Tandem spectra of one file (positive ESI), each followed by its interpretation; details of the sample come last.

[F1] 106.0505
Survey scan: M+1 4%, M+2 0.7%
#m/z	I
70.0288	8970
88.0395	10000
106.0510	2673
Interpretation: [M+H]+ of C3H7NO3, probably SERINE, NC(CO)C(=O)O. Likely class: Carboxylic acids and derivatives. Estimated probability 0.75. Retention time: 635 s. Collision energy 20.
Ranked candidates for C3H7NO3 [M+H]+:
  SERINE, NC(CO)C(=O)O 0.75
  not listed 0.25
Annotated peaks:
  70.0288 C3H4NO+ loss of 2 H2O
  88.0395 C3H6NO2+ loss of H2O
  106.0510 C3H8NO3+ (precursor)

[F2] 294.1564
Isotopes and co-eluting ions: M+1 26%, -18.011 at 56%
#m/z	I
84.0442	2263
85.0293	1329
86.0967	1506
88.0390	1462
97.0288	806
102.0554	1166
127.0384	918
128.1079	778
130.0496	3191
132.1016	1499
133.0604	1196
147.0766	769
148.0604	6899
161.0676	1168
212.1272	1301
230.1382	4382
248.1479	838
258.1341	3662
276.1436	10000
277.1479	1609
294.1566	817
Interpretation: Best ion formula, uncertain: C12H24NO7+. Estimated probability 0.69. Retention time: 637 s. Collision energy 20.
Annotated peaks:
  84.0442 C4H6NO+
  85.0293 C4H5O2+
  86.0967 C5H12N+
  88.0390 C3H6NO2+
  97.0288 C5H5O2+ loss of C7H19NO5
  102.0554 C4H8NO2+ loss of C8H16O5
  127.0384 C6H7O3+ loss of C6H17NO4
  128.1079 C7H14NO+ loss of C5H10O6
  130.0496 C5H8NO3+ loss of C7H16O4
  132.1016 C6H14NO2+ loss of C6H10O5
  148.0604 C5H10NO4+ loss of C7H14O3
  212.1272 C11H18NO3+ loss of CH6O4
  230.1382 C11H20NO4+ loss of CH2O2 + H2O
  258.1341 C12H20NO5+ loss of 2 H2O
  276.1436 C12H22NO6+ loss of H2O
  294.1566 C12H24NO7+ (precursor)

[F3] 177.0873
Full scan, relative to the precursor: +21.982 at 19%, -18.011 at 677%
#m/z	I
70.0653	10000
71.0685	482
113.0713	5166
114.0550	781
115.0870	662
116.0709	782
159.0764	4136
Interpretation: [M+H]+ of C6H12N2O4; best candidate, uncertain: 2-amino-5-(carboxyamino)pentanoic acid, NC(CCCNC(=O)O)C(=O)O. Likely class: Carboxylic acids and derivatives. Estimated probability 0.63. Retention time: 638 s. Collision energy 20.
Ranked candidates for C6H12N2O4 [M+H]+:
  2-amino-5-(carboxyamino)pentanoic acid, NC(CCCNC(=O)O)C(=O)O 0.63
  [3-(carboxyamino)-2-methylpropyl]carbamic acid, CC(CNC(=O)O)CNC(=O)O 0.03
  not listed 0.34
Annotated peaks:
  70.0653 C4H8N+ loss of C2H5NO4
  113.0713 C5H9N2O+ loss of CH2O2 + H2O
  114.0550 C5H8NO2+ loss of CH5NO2
  115.0870 C5H11N2O+ loss of CH2O3
  116.0709 C5H10NO2+ loss of CH3NO2
  159.0764 C6H11N2O3+ loss of H2O

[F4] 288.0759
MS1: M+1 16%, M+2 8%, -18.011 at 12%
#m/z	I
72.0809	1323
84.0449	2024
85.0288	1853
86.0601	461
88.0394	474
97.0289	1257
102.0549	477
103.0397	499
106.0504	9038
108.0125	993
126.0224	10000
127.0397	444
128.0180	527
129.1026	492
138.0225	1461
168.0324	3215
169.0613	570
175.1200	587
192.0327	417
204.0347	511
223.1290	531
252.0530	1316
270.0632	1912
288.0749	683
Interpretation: Losses from the precursor: C6H10O5 to 126.0224. Small ions: 106.0504 C3H8NO3+, 85.0288 C4H5O2+, 84.0449 C4H6NO+, 72.0809 C4H10N+. No formula scored well. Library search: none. Retention time: 641 s. Collision energy 20.

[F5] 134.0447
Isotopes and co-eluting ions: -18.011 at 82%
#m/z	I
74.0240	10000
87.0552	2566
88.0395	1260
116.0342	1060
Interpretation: [M+H]+ of C4H7NO4, probably Aspartic acid, NC(CC(=O)O)C(=O)O. Likely class: Carboxylic acids and derivatives. Estimated probability 0.90. Retention time: 641 s. Collision energy 20.
Ranked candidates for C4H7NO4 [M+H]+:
  Aspartic acid, NC(CC(=O)O)C(=O)O 0.90
  not listed 0.10
Annotated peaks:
  74.0240 C2H4NO2+ loss of C2H4O2
  88.0395 C3H6NO2+ loss of CH2O2
  116.0342 C4H6NO3+ loss of H2O

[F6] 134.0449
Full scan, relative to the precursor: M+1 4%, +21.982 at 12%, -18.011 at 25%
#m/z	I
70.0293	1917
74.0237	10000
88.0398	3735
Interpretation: Aspartic acid, NC(CC(=O)O)C(=O)O; C4H7NO4, [M+H]+. No standard was run. Likely class: Carboxylic acids and derivatives. Estimated probability 0.93. Retention time: 646 s. Collision energy 20.
Ranked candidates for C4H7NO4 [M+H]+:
  Aspartic acid, NC(CC(=O)O)C(=O)O 0.93
  not listed 0.07
Annotated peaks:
  70.0293 C3H4NO+ loss of CH2O2 + H2O
  74.0237 C2H4NO2+ loss of C2H4O2
  88.0398 C3H6NO2+ loss of CH2O2

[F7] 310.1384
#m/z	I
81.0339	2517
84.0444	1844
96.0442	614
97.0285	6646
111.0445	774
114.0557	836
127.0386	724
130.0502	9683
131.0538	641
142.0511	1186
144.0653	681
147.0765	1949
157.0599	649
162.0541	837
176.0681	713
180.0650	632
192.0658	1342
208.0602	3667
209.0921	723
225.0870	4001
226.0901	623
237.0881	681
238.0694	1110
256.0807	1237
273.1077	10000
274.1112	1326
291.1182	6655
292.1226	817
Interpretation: Small ions: 147.0765 C5H11N2O3+, 130.0502 C5H8NO3+, 114.0557 C5H8NO2+, 84.0444 C4H6NO+. No formula scored well. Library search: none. Retention time: 661 s. Collision energy 20.

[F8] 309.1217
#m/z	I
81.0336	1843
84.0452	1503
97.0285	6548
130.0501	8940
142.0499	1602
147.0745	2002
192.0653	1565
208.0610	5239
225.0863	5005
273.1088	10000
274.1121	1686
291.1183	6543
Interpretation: Small ions: 142.0499 C6H8NO3+, 130.0501 C5H8NO3+, 84.0452 C4H6NO+. No formula scored well. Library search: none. Retention time: 671 s. Collision energy 20.

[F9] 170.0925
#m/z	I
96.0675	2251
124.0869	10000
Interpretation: Likely formula C7H11N3O2 ([M+H]+, ion C7H12N3O2+). Likely class: Carboxylic acids and derivatives. Estimated probability 0.98. Retention time: 681 s. Collision energy 20.
Ranked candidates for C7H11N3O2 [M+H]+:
  1-Methyl-L-histidine, Cn1cnc(CC(N)C(=O)O)c1 0.24
  3-methylhistidine, Cn1cncc1CC(N)C(=O)O 0.20
  not listed 0.56
Annotated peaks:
  124.0869 C6H10N3+ loss of CH2O2

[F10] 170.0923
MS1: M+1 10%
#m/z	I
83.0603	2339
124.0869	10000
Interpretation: Likely formula C7H11N3O2 ([M+H]+, ion C7H12N3O2+). Estimated probability 0.86. Retention time: 684 s. Collision energy 20.
Ranked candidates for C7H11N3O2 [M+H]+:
  1-Methyl-L-histidine, Cn1cnc(CC(N)C(=O)O)c1 0.11
  not listed 0.89
Annotated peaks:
  83.0603 C4H7N2+ loss of C3H5NO2
  124.0869 C6H10N3+ loss of CH2O2

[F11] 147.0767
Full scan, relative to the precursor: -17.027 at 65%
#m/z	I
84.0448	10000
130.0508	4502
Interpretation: Likely formula C5H10N2O3 ([M+H]+, ion C5H11N2O3+). Estimated probability 0.86. Retention time: 688 s. Collision energy 20.
Ranked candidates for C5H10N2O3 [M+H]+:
  Glutamine, NC(=O)CCC(N)C(=O)O 0.44
  not listed 0.56
Annotated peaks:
  84.0448 C4H6NO+ loss of CH5NO2
  130.0508 C5H8NO3+ loss of NH3

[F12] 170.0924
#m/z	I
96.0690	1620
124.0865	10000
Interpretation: Likely formula C7H11N3O2 ([M+H]+, ion C7H12N3O2+). Likely class: Carboxylic acids and derivatives. Estimated probability 0.98. Retention time: 692 s. Collision energy 20.
Ranked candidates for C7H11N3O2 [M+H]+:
  1-Methyl-L-histidine, Cn1cnc(CC(N)C(=O)O)c1 0.24
  3-methylhistidine, Cn1cncc1CC(N)C(=O)O 0.20
  not listed 0.56
Annotated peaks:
  124.0865 C6H10N3+ loss of CH2O2

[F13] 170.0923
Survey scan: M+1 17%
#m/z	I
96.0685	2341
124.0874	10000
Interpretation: Likely formula C7H11N3O2 ([M+H]+, ion C7H12N3O2+). Likely class: Carboxylic acids and derivatives. Estimated probability 0.98. Retention time: 693 s. Collision energy 20.
Ranked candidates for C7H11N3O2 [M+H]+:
  1-Methyl-L-histidine, Cn1cnc(CC(N)C(=O)O)c1 0.24
  3-methylhistidine, Cn1cncc1CC(N)C(=O)O 0.20
  not listed 0.56
Annotated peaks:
  124.0874 C6H10N3+ loss of CH2O2

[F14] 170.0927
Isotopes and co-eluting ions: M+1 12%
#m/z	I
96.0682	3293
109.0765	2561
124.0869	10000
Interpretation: Likely formula C7H11N3O2 ([M+H]+, ion C7H12N3O2+). Likely class: Carboxylic acids and derivatives. Estimated probability 1.00. Retention time: 697 s. Collision energy 20.
Ranked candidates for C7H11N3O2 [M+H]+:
  1-Methyl-L-histidine, Cn1cnc(CC(N)C(=O)O)c1 0.40
  3-methylhistidine, Cn1cncc1CC(N)C(=O)O 0.29
  not listed 0.31
Annotated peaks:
  109.0765 C6H9N2+ loss of CH3NO2
  124.0869 C6H10N3+ loss of CH2O2

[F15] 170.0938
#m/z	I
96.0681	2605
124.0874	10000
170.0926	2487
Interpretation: Likely formula C7H11N3O2 ([M+H]+, ion C7H12N3O2+). Likely class: Carboxylic acids and derivatives. Estimated probability 0.98. Retention time: 698 s. Collision energy 20.
Ranked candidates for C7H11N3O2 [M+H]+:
  1-Methyl-L-histidine, Cn1cnc(CC(N)C(=O)O)c1 0.24
  3-methylhistidine, Cn1cncc1CC(N)C(=O)O 0.20
  not listed 0.56
Annotated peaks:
  124.0874 C6H10N3+ loss of CH2O2
  170.0926 C7H12N3O2+ (precursor)

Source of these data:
Species: Homo sapiens
MS platform: Bruker Impact II QqTOF
Clinical group: decompensated NAFLD-related cirrhosis
Method: HILIC; SeQuant ZIC-pHILIC Column; Bruker Impact II QqTOF
Material: serum
Run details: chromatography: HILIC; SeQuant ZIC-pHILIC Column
Dataset: Cirrhosis-related metabolomics study
